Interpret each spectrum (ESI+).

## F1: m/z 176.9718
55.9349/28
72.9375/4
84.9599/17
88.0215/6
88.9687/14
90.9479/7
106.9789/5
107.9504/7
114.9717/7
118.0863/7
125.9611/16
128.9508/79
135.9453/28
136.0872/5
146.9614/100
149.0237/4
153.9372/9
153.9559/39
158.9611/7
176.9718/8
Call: Reads as inorganic or metal-containing ion. RT 413 s.

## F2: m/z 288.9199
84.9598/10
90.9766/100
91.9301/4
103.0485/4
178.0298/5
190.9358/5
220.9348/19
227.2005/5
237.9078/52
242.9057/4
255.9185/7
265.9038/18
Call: Reads as inorganic or metal-containing ion. RT 413 s.

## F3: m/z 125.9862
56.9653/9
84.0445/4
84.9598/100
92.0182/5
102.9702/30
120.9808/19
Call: Probably not a sample metabolite as such: calcium adduct ion, CaC3H4NO2+. RT 414 s.

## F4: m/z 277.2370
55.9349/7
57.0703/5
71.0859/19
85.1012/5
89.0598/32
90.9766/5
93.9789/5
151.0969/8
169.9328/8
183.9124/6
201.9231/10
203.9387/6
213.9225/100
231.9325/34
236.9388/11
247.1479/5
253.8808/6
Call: Tentative composition C15H33O4+. Another ion of the same compound would help confirm this. Some main peaks are unassigned, so the spectrum may be mixed. RT 414 s.

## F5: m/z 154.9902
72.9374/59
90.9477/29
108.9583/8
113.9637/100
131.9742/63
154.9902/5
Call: Reads as inorganic or metal-containing ion. RT 417 s.

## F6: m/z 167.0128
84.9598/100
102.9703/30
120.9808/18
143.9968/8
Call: Reads as inorganic or metal-containing ion. RT 417 s.

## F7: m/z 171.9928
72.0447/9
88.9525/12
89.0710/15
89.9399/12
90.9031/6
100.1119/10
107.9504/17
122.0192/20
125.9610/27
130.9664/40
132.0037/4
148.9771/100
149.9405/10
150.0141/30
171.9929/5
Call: Reads as inorganic or metal-containing ion. RT 418 s.

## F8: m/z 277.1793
57.0703/53 = C4H9+
147.0440/74 = C9H7O2+
165.0547/100 = C9H9O3+
166.0584/7
183.9122/4
203.1064/24 = C13H15O2+ loss of C4H10O
213.9230/38
221.1173/47 = C13H17O3+ loss of C4H8
231.9335/11
236.9394/7
253.8815/4
Call: [M+H]+ of C17H24O3; best candidate, uncertain: 3,5-Di-tert-butyl-4-hydroxycinnamic acid, (E)-, CC(C)(C)c1cc(C=CC(=O)O)cc(C(C)(C)C)c1O. Likely class: Cinnamic acids and derivatives. RT 420 s.
Chance of each structure for C17H24O3 [M+H]+: 3,5-Di-tert-butyl-4-hydroxycinnamic acid, (E)-, CC(C)(C)c1cc(C=CC(=O)O)cc(C(C)(C)C)c1O (55%) | 6,8-ditert-butyl-2-hydroxy-2,3-dihydrochromen-4-one, CC(C)(C)c1cc2c(c(C(C)(C)C)c1)OC(O)CC2=O (4%) | not listed (41%)

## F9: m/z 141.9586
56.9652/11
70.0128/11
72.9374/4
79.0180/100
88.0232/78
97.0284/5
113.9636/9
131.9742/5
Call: Reads as inorganic or metal-containing ion. This scan alone may not settle the call. RT 421 s.

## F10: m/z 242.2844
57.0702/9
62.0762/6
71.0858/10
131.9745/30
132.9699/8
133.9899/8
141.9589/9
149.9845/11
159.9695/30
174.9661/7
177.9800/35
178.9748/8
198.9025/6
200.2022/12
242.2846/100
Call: Ion formula C16H36N+; adduct and structure open. Some main peaks are unassigned, so the spectrum may be mixed. RT 421 s.

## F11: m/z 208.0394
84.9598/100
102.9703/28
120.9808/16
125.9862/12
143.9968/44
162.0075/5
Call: Probably not a sample metabolite as such: calcium adduct ion, CaC7H10N3O2+. RT 424 s.

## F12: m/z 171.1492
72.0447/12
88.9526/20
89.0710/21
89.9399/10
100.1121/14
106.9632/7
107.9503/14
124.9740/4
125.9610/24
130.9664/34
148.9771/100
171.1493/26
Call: Tentative composition C9H19N2O+. Some main peaks are unassigned, so the spectrum may be mixed. RT 425 s.

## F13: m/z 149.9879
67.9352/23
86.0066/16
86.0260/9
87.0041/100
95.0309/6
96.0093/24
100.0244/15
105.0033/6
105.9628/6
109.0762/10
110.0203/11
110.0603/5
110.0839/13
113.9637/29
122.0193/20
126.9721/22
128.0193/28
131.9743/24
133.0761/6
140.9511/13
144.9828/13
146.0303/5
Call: Unknown. RT 428 s.

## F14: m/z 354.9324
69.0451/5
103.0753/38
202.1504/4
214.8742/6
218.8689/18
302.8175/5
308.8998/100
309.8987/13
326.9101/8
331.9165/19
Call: Reads as inorganic or metal-containing ion. RT 430 s.

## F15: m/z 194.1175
58.0656/17 = C3H8N+
109.9586/3
135.0440/57 = C8H7O2+ loss of C3H9N
194.1175/100 = precursor
Call: Ion C11H16NO2+, likely [M]+ of C11H16NO2; structure open. RT 430 s.
Chance of each structure for C11H16NO2 [M]+: (4-carboxyphenyl)methyl-trimethylazanium, C[N+](C)(C)Cc1ccc(C(=O)O)cc1 (56%) | (3-carboxyphenyl)methyl-trimethylazanium, C[N+](C)(C)Cc1cccc(C(=O)O)c1 (6%) | not listed (38%)

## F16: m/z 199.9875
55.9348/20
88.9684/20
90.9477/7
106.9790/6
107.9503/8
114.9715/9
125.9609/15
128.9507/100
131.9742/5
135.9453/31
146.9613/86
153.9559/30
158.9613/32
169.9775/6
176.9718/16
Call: Reads as inorganic or metal-containing ion. RT 432 s.

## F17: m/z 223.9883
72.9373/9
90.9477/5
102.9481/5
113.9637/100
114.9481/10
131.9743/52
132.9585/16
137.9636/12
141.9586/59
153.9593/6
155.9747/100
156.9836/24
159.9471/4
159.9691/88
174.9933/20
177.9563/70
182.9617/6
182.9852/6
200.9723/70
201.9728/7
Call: Reads as inorganic or metal-containing ion. RT 432 s.

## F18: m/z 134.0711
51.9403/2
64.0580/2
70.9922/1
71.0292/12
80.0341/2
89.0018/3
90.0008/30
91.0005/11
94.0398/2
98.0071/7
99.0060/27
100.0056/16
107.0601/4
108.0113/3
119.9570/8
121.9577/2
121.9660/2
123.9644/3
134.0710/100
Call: Ion formula C7H8N3+; adduct and structure open. This scan alone may not settle the call. RT 433 s.

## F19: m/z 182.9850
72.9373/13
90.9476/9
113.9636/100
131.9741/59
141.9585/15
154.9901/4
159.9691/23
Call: Reads as inorganic or metal-containing ion. RT 433 s.

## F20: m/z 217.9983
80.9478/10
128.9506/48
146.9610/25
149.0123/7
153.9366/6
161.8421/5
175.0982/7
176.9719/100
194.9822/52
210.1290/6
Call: Reads as inorganic or metal-containing ion. RT 435 s.

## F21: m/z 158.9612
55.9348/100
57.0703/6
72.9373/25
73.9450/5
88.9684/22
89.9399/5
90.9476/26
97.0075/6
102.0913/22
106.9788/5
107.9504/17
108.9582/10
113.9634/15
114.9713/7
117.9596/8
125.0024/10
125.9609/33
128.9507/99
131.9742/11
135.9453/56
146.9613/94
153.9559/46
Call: Reads as inorganic or metal-containing ion. RT 436 s.

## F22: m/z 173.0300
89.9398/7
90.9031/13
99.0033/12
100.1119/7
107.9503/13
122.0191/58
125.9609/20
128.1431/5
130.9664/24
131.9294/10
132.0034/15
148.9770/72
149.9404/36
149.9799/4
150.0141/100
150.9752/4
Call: Reads as inorganic or metal-containing ion. RT 436 s.

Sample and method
Source: Homo sapiens
Instrument: Q Exactive
Study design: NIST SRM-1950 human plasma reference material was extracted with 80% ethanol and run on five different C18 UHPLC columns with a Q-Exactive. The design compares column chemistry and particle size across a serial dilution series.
This injection: method: Kinetex 1.7 um C18; dose: dilution factor 125; extract: 80% ethanol; material: serum (NIST SRM 1950)
Study: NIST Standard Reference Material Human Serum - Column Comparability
